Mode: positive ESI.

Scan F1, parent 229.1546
70-100% at m/z 229.1544 [C11H21N2O3+ (precursor)].
10-30% at m/z 70.0658 [C4H8N+], 142.0861 [C7H12NO2+].
0-10% at m/z 58.0659 [C3H8N+], 59.0737, 60.0815 [C3H10N+], 114.0551 [C5H8NO2+], 116.0712, 124.0756 [C7H10NO+], 170.0807 [C8H12NO3+].
Assignment: Ion formula C11H21N2O3+; adduct and structure open. RT = 1.3 min.
Structure candidates for C11H20N2O3 [M]+, most likely first: Tmap, CC(C(=O)N1CCCC1C(=O)[O-])[N+](C)(C)C: 0.55; other: 0.45

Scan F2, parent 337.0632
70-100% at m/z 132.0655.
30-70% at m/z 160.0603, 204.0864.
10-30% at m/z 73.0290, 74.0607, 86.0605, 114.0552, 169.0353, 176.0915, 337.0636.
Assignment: Ion formula probably C10H9N8O6+. This ion alone may not settle the call. RT = 1.3 min

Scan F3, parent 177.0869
70-100% at m/z 102.0553 [C4H8NO2+ from *CCNCC(=O)O].
30-70% at m/z 56.0503 [C3H6N+].
10-30% at m/z 177.0868 [C6H13N2O4+ (precursor)].
0-10% at m/z 131.0814 [C5H11N2O2+], 132.0656, 159.0763 [C6H11N2O3+], 160.0603 [C6H10NO4+].
Assignment: [M+H]+ of C6H12N2O4, probably Ethylenediaminediacetic acid, O=C(O)CNCCNCC(=O)O. RT = 1.3 min.
Structure candidates for C6H12N2O4 [M+H]+, most likely first: Ethylenediaminediacetic acid, O=C(O)CNCCNCC(=O)O: 0.72; 2-[2-aminoethyl(carboxymethyl)amino]acetic acid, NCCN(CC(=O)O)CC(=O)O: 0.11; other: 0.17

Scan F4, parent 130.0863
70-100% at m/z 84.0450 [C4H6NO+].
30-70% at m/z 84.0813 [C5H10N+].
10-30% at m/z 130.0863 [C6H12NO2+ (precursor)].
0-10% at m/z 56.0503.
Assignment: Tentatively Pipecolic acid, O=C(O)C1CCCCN1 (C6H11NO2, [M+H]+). RT = 1.3 min.
Structure candidates for C6H11NO2 [M+H]+, most likely first: Pipecolic acid, O=C(O)C1CCCCN1: 0.55; other: 0.45

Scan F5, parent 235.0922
70-100% at m/z 102.0553 [C4H8NO2+].
30-70% at m/z 56.0503 [C3H6N+], 160.0603 [C6H10NO4+], 235.0921 [C8H15N2O6+ (precursor)].
10-30% at m/z 132.0655 [C5H10NO3+], 189.0867 [C7H13N2O4+], 217.0818 [C8H13N2O5+].
0-10% at m/z 74.0606 [C3H8NO+], 86.0606 [C4H8NO+], 88.0398 [C3H6NO2+].
Assignment: Tentatively Ethylenediaminetriacetic acid, O=C(O)CNCCN(CC(=O)O)CC(=O)O (C8H14N2O6, [M+H]+). RT = 1.3 min.
Structure candidates for C8H14N2O6 [M+H]+, most likely first: Ethylenediaminetriacetic acid, O=C(O)CNCCN(CC(=O)O)CC(=O)O: 0.62; other: 0.38

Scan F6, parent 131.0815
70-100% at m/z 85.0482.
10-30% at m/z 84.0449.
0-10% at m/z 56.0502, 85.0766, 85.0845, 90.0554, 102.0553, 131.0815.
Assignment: Ion formula C5H11N2O2+; adduct and structure open. Some main peaks are unassigned, so the spectrum may be mixed. RT = 1.3 min

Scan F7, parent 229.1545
70-100% at m/z 229.1544 [C11H21N2O3+ (precursor)].
10-30% at m/z 70.0658 [C4H8N+], 142.0861 [C7H12NO2+].
0-10% at m/z 58.0659 [C3H8N+], 60.0815 [C3H10N+], 68.1010, 114.0553 [C5H8NO2+], 114.0916 [C6H12NO+], 124.0757 [C7H10NO+], 170.0811 [C8H12NO3+].
Assignment: Ion formula C11H21N2O3+; adduct and structure open. RT = 1.4 min.
Structure candidates for C11H20N2O3 [M]+, most likely first: Tmap, CC(C(=O)N1CCCC1C(=O)[O-])[N+](C)(C)C: 0.54; other: 0.46

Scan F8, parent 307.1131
70-100% at m/z 84.0449 [C4H6NO+], 130.0498 [C5H8NO3+].
30-70% at m/z 132.0654 [C5H10NO3+], 160.0602 [C6H10NO4+], 174.0758 [C7H12NO4+], 307.1135 [C11H19N2O8+ (precursor)].
10-30% at m/z 76.0399 [C2H6NO2+], 146.0809 [C6H12NO3+], 177.0325, 231.0428.
Assignment: Ion C11H19N2O8+, likely [M+H]+ of C11H18N2O8; structure open. RT = 1.4 min.
Structure candidates for C11H18N2O8 [M+H]+, most likely first: CC(CN(CC(=O)O)CC(=O)O)N(CC(=O)O)CC(=O)O: 0.20; CC(C(=O)O)N(CCN(CC(=O)O)CC(=O)O)CC(=O)O: 0.04; other: 0.76

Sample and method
Organism or sample type: Homo sapiens
MS platform: Q Exactive Plus
Study design: Demo dataset from two patients with COVID-19, prepared for a feature-based molecular networking workshop.
Clinical group: COVID-19
Data set: R COV01 Demo Datasets Workshop GNPS FBMN Patients 17 and 18
